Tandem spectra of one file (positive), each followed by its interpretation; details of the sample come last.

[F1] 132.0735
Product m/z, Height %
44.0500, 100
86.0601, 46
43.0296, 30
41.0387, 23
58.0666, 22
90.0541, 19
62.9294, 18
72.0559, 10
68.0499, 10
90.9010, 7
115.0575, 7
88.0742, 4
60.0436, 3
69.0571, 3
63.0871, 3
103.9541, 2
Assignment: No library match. No formula scored well.

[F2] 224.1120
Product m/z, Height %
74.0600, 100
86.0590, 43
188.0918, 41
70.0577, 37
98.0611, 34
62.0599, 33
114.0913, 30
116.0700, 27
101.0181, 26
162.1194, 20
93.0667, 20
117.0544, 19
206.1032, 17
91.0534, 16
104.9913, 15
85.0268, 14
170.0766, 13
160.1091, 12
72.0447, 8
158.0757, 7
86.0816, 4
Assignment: Best ion formula, uncertain: C8H18NO6+.
Fragment ions: 62.0599 C2H8NO+ loss of C6H10O5 | 72.0447 C3H6NO+ loss of C5H12O5 | 74.0600 C3H8NO+ loss of C5H10O5 | 86.0590 C4H8NO+ loss of C4H10O5 | 91.0534 C7H7+ loss of CH11NO6 | 114.0913 C6H12NO+ loss of C2H6O5 | 116.0700 C5H10NO2+ loss of C3H8O4 | 117.0544 C5H9O3+ loss of C3H9NO3 | 188.0918 C8H14NO4+ loss of 2 H2O | 206.1032 C8H16NO5+ loss of H2O

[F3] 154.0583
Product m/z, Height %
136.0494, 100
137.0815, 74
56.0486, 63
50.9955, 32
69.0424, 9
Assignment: Best ion formula, uncertain: C4H9N3NaO2+.

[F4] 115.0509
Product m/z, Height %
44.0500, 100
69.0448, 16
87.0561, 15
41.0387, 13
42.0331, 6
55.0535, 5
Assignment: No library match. No formula scored well. Precursor loses CO to 87.0561, CH2O2 to 69.0448. Low-mass fragments fit 87.0561 C3H7N2O+, 69.0448 C3H5N2+, 44.0500 C2H6N+, 42.0331 C2H4N+, 41.0387 C3H5+.

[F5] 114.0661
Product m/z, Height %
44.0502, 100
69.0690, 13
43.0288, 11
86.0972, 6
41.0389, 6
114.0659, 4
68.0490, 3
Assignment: Tentatively Creatinine, CN1CC(=O)NC1=N (C4H7N3O, [M+H]+).
Fragment ions: 41.0389 C3H5+ loss of CH3N3O | 44.0502 C2H6N+ loss of C2H2N2O | 114.0659 precursor
Candidates for C4H7N3O [M+H]+, with the chance of each: Creatinine, CN1CC(=O)NC1=N (0.69) | none of these (0.31)

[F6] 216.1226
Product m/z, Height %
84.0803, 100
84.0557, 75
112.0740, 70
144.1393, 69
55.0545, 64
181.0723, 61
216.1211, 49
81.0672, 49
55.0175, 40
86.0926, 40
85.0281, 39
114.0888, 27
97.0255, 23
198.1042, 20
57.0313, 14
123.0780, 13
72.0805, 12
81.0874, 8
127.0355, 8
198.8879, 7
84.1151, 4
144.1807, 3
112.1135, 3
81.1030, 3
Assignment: C10H18NO4+; most likely C10H17NO4 as [M+H]+. No structure assigned.

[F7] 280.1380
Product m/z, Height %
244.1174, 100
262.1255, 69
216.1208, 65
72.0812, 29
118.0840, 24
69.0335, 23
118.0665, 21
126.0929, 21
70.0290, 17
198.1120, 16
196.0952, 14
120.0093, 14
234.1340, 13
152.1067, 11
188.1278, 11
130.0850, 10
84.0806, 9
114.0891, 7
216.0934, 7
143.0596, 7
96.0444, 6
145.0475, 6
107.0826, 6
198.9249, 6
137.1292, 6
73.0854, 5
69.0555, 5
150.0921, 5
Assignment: Best ion formula, uncertain: C12H18N5O3+. This spectrum alone may not be enough to confirm it.

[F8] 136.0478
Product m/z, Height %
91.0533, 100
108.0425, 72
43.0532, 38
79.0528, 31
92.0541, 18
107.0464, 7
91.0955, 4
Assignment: Ion formula C4H7N3NaO+; adduct and structure open. Another ion of the same compound would help confirm this.

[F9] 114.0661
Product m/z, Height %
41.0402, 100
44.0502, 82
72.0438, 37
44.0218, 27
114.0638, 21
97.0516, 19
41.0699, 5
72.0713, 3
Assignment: Best ion formula, uncertain: C4H8N3O+.

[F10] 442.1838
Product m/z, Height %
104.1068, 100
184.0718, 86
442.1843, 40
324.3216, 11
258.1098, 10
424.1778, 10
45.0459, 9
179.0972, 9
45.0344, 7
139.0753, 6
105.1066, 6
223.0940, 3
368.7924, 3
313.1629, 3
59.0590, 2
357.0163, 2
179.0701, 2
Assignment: Best ion formula, uncertain: C17H33NO10P+.
Fragment ions: 45.0344 C2H5O+ | 104.1068 C5H14NO+ | 139.0753 C8H11O2+ | 184.0718 C9H12O4+• | 258.1098 C8H21NO6P+ loss of C9H12O4 | 442.1843 precursor

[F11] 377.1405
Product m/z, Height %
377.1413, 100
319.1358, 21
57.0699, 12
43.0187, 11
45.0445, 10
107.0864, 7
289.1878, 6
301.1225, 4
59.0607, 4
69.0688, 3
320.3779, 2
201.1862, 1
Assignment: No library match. No formula scored well. Low-mass fragments fit 107.0864 C8H11+, 59.0607 C2H7N2+, 57.0699 C4H9+, 43.0187 C2H3O+.

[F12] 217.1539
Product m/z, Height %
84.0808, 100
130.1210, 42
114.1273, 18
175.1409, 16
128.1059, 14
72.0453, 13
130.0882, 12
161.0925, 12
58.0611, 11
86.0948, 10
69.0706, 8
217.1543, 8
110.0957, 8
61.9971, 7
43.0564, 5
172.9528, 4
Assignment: Best ion formula, uncertain: C10H21N2O3+. This spectrum alone may not be enough to confirm it.
Fragment ions: 69.0706 C5H9+ loss of C5H12N2O3 | 72.0453 C3H6NO+ loss of C7H15NO2 | 84.0808 C5H10N+ loss of C5H11NO3 | 110.0957 C7H12N+ loss of C3H9NO3 | 114.1273 C7H16N+ loss of C3H5NO3 | 128.1059 C7H14NO+ loss of C3H7NO2 | 161.0925 C6H13N2O3+ loss of C4H8 | 217.1543 precursor
Candidates for C10H20N2O3 [M+H]+, with the chance of each: N2-acetyl,N6,N6-dimethyllysine, CC(=O)NC(CCCCN(C)C)C(=O)O (0.43) | none of these (0.57)

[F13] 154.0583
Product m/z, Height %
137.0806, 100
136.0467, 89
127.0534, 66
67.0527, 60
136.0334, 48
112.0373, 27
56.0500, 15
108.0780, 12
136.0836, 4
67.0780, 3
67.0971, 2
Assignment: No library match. No formula scored well. Precursor loses H2O to 136.0467. Low-mass fragments fit 56.0500 C3H6N+.

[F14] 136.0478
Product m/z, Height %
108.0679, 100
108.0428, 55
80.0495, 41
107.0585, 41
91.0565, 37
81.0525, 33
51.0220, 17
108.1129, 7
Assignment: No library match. No formula scored well. Low-mass fragments fit 51.0220 C4H3+.

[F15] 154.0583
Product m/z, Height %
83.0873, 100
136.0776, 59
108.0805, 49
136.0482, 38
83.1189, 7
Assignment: Best ion formula, uncertain: C4H9N3NaO2+. This spectrum alone may not be enough to confirm it. Some main peaks are unassigned, so the spectrum may be mixed.

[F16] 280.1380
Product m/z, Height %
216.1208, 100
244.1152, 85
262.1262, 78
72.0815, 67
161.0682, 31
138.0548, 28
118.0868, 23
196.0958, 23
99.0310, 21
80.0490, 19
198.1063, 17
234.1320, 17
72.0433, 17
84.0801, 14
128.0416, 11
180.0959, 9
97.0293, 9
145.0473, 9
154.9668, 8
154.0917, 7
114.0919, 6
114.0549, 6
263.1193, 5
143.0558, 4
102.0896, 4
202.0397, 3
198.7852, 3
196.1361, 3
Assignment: C11H22NO7+; most likely C11H21NO7 as [M+H]+. No structure assigned.

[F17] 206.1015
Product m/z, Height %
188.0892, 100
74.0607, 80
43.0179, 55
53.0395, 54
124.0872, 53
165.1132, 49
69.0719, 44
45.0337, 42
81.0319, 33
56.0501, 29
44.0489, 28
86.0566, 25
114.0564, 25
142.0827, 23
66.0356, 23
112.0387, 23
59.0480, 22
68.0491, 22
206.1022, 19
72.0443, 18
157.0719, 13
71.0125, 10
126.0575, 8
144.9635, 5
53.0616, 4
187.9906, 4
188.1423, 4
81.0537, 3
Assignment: C8H16NO5+; most likely C8H15NO5 as [M+H]+. No structure assigned.

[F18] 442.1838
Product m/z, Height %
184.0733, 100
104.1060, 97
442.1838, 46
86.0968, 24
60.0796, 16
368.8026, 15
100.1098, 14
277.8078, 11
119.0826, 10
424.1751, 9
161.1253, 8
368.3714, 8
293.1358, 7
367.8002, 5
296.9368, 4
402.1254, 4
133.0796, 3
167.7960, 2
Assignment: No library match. Candidate ion formulas, none certain: C22H29NNaO7+ (52% of fragment height). Low-mass fragments fit 104.1060 C5H14NO+, 86.0968 C5H12N+.

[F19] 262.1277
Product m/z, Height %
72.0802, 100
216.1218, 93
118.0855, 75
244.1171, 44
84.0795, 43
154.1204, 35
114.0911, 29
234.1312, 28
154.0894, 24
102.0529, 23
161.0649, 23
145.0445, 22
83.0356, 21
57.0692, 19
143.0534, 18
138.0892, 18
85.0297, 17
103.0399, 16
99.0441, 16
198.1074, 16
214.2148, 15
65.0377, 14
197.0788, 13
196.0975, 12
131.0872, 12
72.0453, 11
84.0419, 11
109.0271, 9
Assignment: C11H20NO6+; most likely C11H19NO6 as [M+H]+. No structure assigned. Class: Carboxylic acids and derivatives.
Fragment ions: 57.0692 C4H9+ | 65.0377 C5H5+ loss of C6H15NO6 | 72.0453 C3H6NO+ loss of C8H14O5 | 72.0802 C4H10N+ loss of C7H10O6 | 99.0441 C5H7O2+ loss of C6H13NO4 | 114.0911 C6H12NO+ loss of C5H8O5 | 118.0855 C5H12NO2+ loss of C6H8O4 | 196.0975 C10H14NO3+ loss of CH6O3 | 216.1218 C10H18NO4+ loss of CH2O2 | 244.1171 C11H18NO5+ loss of H2O

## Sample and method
Source: Homo sapiens
MS platform: 6545 Q-TOF LC/MS
Study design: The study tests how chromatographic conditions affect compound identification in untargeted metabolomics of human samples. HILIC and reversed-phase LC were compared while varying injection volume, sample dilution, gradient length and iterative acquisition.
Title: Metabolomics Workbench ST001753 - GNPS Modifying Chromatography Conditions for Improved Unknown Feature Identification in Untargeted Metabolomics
Keywords: GNPS
Repository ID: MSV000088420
